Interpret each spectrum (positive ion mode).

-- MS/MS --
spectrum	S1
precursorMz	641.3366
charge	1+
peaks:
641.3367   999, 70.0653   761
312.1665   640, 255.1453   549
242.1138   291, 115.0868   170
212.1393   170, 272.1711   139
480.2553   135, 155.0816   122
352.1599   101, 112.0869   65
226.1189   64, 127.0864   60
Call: C26H45N10O9+; most likely C26H44N10O9 as [M+H]+. No structure assigned. Class: Polypeptides. (p = 0.90). Elutes at 2.0 min.
Assigned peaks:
- 641.3367 precursor
- 352.1599 C14H26NO9+
- 312.1665 C13H22N5O4+
- 272.1711 C11H22N5O3+
- 255.1453 C11H19N4O3+
- 226.1189 C10H16N3O3+
- 212.1393 C10H18N3O2+
- 155.0816 C7H11N2O2+
- 127.0864 C6H11N2O+
- 115.0868 C5H11N2O+
- 112.0869 C5H10N3+
- 70.0653 C4H8N+

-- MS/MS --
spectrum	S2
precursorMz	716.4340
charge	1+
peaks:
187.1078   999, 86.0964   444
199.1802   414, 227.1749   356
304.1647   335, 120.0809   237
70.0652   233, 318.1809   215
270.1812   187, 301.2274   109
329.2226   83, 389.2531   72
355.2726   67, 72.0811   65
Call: Tentative formulas, best first: C35H62N3O12+, score 0.08. Elutes at 3.9 min.

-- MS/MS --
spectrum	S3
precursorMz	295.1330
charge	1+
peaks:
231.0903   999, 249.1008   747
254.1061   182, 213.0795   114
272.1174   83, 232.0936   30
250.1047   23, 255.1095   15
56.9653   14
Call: Ion formula probably C19H19O3+. May be an in-source fragment. Some main peaks are unassigned, so the spectrum may be mixed. Elutes at 4.0 min.

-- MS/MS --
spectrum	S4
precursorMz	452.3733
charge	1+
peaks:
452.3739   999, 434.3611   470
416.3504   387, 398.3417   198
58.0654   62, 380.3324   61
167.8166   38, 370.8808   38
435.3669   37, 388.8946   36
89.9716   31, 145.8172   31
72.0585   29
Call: The ion is C27H50NO4+. Elutes at 4.5 min.

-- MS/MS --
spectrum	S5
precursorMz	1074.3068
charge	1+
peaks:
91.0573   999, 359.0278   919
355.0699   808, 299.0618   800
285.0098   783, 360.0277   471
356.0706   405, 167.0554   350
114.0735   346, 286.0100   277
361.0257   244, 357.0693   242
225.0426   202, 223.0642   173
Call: Reads as siloxane background ion. (p = 0.95). Elutes at 9.6 min.

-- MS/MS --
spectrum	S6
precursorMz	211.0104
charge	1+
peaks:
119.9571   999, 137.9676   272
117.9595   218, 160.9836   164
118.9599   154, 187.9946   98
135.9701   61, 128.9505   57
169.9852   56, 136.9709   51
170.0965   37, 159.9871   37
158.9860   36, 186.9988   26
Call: Reads as inorganic or metal-containing ion. (p = 0.80). Elutes at 12.0 min.

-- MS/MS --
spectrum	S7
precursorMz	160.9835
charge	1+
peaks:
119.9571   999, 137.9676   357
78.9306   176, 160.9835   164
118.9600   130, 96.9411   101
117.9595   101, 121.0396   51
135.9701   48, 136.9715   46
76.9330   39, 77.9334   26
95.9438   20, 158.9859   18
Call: Reads as inorganic or metal-containing ion. (p = 0.80). Elutes at 12.0 min.

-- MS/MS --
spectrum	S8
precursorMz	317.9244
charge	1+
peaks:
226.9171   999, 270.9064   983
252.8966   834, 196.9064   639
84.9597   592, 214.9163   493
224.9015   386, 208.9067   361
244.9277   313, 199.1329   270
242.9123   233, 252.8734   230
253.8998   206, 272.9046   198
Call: Reads as inorganic or metal-containing ion. (p = 0.65). Elutes at 12.0 min.

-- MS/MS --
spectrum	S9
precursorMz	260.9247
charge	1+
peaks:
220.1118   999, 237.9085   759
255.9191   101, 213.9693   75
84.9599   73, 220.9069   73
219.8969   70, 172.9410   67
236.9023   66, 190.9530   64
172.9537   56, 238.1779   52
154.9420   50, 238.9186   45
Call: Reads as inorganic or metal-containing ion. (p = 0.80). Elutes at 13.6 min.

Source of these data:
Source given for the study: Mammalia
Instrument: Q Exactive
Method: LC-MS/MS, Q Exactive, DDA
Material: in vitro digested food
Extract: 50% methanol
Data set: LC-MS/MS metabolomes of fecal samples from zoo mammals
